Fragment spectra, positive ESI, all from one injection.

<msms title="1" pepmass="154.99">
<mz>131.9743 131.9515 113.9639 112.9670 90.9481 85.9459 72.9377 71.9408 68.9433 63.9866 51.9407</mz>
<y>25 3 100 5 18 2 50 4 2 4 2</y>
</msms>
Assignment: Reads as inorganic or metal-containing ion. (p = 0.80). Elutes at 373 s.

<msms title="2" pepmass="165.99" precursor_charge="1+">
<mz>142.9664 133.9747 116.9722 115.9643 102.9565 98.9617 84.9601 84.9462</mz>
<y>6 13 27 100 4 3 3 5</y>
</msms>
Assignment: Reads as inorganic or metal-containing ion. (p = 0.80). Elutes at 376 s.

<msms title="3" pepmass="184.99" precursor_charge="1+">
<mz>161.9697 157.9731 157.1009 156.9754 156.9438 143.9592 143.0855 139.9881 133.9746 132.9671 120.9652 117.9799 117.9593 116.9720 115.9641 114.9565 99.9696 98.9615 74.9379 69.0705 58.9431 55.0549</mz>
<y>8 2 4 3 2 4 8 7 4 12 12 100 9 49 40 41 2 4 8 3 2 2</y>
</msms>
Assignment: Reads as inorganic or metal-containing ion. (p = 0.80). Elutes at 375 s.

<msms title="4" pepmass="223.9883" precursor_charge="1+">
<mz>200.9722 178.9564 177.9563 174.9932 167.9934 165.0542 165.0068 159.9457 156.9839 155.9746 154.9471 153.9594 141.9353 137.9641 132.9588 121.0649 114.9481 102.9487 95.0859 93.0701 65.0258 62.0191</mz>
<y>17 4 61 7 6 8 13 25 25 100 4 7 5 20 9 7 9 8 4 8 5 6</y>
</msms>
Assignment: Reads as inorganic or metal-containing ion. (p = 0.80). Elutes at 377 s.

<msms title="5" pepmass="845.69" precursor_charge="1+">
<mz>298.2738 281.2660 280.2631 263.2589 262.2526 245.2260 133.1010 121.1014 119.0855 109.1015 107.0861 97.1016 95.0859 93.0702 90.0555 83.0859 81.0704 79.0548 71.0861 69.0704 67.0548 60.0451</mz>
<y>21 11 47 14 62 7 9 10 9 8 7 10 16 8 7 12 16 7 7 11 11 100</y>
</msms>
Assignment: Probably HexCer 42:1;O4, C48H93NO10, as [M+H]+. The selected precursor is its M+1 isotope peak. (p = 0.81). Elutes at 376 s.

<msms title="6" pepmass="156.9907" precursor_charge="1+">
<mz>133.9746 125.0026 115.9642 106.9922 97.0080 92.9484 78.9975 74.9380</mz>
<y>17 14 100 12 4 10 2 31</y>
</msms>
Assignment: Reads as inorganic or metal-containing ion. A better scan would help confirm this. (p = 0.78). Elutes at 376 s.

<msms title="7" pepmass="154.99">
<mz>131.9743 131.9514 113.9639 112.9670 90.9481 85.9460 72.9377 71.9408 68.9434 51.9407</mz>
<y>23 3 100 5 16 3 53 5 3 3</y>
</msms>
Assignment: Reads as inorganic or metal-containing ion. (p = 0.80). Elutes at 377 s.

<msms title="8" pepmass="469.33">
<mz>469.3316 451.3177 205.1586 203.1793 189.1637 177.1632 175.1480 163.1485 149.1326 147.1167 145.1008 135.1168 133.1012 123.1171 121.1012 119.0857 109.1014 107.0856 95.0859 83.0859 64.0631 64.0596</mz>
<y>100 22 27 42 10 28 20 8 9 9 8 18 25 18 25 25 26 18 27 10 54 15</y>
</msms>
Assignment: By mass alone: 163.1485 C12H19+, 149.1326 C11H17+, 147.1167 C11H15+, 135.1168 C10H15+, 133.1012 C10H13+, 123.1171 C9H15+, 119.0857 C9H11+, 109.1014 C8H13+, 107.0856 C8H11+, 95.0859 C7H11+, 83.0859 C6H11+. No confident formula. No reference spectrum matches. Elutes at 373 s.

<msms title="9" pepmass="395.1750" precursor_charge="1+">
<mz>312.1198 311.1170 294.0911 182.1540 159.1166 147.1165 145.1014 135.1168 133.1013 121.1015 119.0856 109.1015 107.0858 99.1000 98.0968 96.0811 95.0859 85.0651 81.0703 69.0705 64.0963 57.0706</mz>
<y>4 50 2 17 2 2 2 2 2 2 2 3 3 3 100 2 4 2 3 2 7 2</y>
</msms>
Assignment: By mass alone: 98.0968 C6H12N+. No confident formula. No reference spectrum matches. Elutes at 374 s.

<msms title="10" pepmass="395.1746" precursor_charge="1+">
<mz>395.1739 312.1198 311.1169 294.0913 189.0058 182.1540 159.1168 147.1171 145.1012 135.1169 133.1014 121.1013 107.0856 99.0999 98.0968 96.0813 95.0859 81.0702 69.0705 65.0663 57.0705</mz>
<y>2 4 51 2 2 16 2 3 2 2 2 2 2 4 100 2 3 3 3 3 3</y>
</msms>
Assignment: By mass alone: 98.0968 C6H12N+. No confident formula. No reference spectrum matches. Elutes at 377 s.

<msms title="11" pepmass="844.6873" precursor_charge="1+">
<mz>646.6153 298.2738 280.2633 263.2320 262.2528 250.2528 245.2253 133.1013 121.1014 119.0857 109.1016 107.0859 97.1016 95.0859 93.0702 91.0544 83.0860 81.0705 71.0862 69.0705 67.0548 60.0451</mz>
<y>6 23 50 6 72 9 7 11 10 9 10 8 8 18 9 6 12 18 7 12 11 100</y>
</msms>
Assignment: By mass alone: 133.1013 C10H13+, 119.0857 C9H11+, 109.1016 C8H13+, 107.0859 C8H11+, 97.1016 C7H13+, 95.0859 C7H11+, 93.0702 C7H9+, 91.0544 C7H7+, 83.0860 C6H11+, 81.0705 C6H9+, 69.0705 C5H9+, 67.0548 C5H7+. No confident formula. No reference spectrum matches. Elutes at 375 s.

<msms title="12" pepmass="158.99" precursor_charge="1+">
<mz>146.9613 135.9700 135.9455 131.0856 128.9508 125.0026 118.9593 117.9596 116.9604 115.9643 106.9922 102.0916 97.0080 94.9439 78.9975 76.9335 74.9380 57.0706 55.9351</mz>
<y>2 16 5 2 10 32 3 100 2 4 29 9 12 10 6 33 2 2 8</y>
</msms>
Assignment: Reads as inorganic or metal-containing ion. (p = 0.80). Elutes at 375 s.

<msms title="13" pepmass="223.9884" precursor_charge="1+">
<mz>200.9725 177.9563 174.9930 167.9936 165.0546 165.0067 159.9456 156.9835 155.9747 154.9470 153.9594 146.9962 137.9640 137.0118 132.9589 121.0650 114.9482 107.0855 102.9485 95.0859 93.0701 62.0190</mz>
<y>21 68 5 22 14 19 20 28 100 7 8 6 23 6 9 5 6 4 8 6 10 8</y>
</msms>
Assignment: Reads as inorganic or metal-containing ion. (p = 0.80). Elutes at 374 s.

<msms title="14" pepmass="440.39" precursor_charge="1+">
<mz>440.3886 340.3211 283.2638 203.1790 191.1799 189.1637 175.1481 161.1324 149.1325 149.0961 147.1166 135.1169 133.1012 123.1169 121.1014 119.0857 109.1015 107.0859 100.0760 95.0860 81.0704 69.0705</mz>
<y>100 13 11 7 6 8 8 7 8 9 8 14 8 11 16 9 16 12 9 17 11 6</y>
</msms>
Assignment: By mass alone: 161.1324 C12H17+, 149.1325 C11H17+, 149.0961 C10H13O+, 147.1166 C11H15+, 135.1169 C10H15+, 133.1012 C10H13+, 123.1169 C9H15+, 119.0857 C9H11+, 109.1015 C8H13+, 107.0859 C8H11+, 100.0760 C5H10NO+, 95.0860 C7H11+, 81.0704 C6H9+, 69.0705 C5H9+. No confident formula. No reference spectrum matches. Elutes at 374 s.

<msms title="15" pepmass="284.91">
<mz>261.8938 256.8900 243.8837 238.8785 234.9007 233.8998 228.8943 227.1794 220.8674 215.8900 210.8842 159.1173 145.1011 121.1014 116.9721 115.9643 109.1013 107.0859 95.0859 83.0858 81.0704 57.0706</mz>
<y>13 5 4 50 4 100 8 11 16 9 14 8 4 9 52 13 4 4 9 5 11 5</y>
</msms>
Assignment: Reads as inorganic or metal-containing ion. (p = 0.80). Elutes at 373 s.

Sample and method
Organism: Euphorbiaceae
Mass spectrometer: Q-Exactive Plus
Study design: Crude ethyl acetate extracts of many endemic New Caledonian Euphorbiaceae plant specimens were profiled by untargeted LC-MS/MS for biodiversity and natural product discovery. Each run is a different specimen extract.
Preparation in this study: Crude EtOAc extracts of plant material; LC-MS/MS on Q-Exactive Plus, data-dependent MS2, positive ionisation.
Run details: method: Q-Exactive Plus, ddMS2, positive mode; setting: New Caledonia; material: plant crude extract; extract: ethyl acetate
Dataset: New Caledonian Euphorbiaceae part2
